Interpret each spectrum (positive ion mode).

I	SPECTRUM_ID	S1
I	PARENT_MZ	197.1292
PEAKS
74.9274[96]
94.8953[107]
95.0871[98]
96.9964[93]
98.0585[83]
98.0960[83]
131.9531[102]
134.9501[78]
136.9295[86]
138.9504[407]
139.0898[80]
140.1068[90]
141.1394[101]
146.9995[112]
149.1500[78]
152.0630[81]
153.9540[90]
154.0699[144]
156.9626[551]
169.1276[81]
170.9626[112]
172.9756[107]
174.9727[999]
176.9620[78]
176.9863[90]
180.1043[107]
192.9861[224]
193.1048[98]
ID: Fragments with one fitting formula: 141.1394 C8H17N2+, 98.0960 C6H12N+. RT 5.1 min.

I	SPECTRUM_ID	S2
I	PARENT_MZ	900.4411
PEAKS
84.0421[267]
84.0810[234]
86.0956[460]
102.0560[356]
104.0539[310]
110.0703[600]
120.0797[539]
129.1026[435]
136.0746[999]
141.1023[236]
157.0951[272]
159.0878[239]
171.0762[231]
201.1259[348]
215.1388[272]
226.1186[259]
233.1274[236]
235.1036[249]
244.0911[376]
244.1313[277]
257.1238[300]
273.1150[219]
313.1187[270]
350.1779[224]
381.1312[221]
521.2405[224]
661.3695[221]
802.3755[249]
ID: Fragments with one fitting formula: 102.0560 C4H8NO2+, 86.0956 C5H12N+, 84.0810 C5H10N+. RT 5.1 min.

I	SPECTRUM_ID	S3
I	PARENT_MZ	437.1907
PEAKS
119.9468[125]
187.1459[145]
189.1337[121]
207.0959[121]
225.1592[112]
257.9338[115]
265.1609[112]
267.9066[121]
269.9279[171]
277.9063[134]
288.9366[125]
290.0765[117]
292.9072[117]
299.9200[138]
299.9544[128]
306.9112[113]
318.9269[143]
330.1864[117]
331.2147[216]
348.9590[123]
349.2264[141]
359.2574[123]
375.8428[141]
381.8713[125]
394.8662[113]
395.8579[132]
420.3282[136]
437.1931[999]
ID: Best ion formula, uncertain: C24H30NaO6+. This scan alone may not settle the call. Much of the strong signal is not assigned to this ion. RT 5.8 min.

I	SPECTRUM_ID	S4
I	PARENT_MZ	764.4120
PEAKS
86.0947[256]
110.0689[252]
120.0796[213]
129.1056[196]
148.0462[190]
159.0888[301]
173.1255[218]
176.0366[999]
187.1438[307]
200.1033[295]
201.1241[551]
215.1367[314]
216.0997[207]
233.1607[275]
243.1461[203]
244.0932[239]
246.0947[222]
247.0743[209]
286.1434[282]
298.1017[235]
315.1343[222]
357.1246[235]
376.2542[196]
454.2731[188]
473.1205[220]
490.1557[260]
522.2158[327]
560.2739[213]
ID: Unassigned. RT 6.0 min.

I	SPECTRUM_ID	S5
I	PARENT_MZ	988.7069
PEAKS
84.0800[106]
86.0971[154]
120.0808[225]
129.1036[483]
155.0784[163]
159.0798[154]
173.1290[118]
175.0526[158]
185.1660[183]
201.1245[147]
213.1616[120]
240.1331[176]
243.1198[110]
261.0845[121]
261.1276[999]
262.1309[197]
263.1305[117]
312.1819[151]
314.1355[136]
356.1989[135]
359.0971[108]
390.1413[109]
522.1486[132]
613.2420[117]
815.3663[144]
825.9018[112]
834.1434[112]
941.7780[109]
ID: Fragments with one fitting formula: 120.0808 C8H10N+, 86.0971 C5H12N+, 84.0800 C5H10N+. RT 6.2 min.

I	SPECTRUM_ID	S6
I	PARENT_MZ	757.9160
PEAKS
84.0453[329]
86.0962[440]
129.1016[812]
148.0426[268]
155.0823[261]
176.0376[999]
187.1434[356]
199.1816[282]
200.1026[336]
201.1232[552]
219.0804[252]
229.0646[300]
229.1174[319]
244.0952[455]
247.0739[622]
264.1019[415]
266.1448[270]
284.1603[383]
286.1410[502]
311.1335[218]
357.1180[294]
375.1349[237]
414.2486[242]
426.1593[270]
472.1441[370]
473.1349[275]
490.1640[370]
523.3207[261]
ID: Fragments with one fitting formula: 86.0962 C5H12N+, 84.0453 C4H6NO+. RT 6.4 min.

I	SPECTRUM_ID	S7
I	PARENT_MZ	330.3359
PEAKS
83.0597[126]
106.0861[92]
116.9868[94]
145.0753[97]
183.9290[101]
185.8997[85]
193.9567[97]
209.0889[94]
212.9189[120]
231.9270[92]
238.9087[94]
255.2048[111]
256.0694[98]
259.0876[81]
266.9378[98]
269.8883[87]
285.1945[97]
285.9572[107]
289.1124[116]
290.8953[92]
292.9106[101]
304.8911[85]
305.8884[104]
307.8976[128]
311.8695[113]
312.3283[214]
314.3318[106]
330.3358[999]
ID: Best ion formula, uncertain: C20H44NO2+. RT 6.5 min.

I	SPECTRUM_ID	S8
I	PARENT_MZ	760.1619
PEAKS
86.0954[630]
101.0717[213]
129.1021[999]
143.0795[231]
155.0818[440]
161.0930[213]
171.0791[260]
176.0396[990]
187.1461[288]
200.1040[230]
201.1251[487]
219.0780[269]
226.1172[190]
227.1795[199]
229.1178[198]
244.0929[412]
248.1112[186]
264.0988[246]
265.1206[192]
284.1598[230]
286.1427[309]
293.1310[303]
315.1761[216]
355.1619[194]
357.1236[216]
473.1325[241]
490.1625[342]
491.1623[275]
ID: Fragments with one fitting formula: 101.0717 C4H9N2O+, 86.0954 C5H12N+. RT 6.8 min.

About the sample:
MS platform: maXis
Study design: Fecal metabolomics of young male mice given human milk oligosaccharides or related oligosaccharides (2FL, 3SL, 6SL, GOS, pooled HMO) in drinking water. Feces were sampled before, during and after treatment to follow the metabolic effect over time.
Run type: blank
Method: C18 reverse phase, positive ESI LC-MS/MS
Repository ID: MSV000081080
